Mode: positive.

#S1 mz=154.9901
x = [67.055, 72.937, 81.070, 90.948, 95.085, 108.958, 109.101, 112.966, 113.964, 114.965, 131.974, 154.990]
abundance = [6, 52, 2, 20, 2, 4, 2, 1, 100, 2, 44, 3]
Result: Likely inorganic or metal-containing ion. Eluted at 5.2 min.

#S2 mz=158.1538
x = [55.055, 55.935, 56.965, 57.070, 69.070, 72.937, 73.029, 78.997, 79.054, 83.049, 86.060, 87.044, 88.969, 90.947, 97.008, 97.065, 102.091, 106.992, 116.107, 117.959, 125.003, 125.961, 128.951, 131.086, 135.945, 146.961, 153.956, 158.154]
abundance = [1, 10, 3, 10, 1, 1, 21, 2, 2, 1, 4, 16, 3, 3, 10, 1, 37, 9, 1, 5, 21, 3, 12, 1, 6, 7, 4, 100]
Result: Assigned ions: 102.091 C5H12NO+, 57.070 C4H9+. Ion C9H20NO+, likely [M+H]+ of C9H19NO; structure open. Eluted at 5.2 min.

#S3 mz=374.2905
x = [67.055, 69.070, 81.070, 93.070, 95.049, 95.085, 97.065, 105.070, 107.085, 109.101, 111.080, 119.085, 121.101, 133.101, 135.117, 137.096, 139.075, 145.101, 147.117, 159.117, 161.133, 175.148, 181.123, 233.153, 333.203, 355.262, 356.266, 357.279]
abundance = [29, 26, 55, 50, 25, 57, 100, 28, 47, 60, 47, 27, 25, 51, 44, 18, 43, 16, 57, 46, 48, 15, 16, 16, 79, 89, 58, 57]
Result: Fragment formulas: 147.117 C11H15+, 133.101 C10H13+, 109.101 C8H13+, 97.065 C6H9O+, 95.085 C7H11+, 81.070 C6H9+. Tentative composition C20H40NO5+. Eluted at 5.2 min.

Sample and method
Organism: Mus musculus
Mass spectrometer: Q Exactive
Preparation in this study: Mouse feces extracts analysed by C18 reversed-phase UHPLC on a Thermo Q Exactive, positive polarity LC-MS/MS.
Study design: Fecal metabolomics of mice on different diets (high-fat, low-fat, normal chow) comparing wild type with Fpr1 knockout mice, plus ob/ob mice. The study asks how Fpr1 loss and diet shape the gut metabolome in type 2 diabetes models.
Medium: high-fat diet
Material: feces
Dataset: SEED - Fpr1
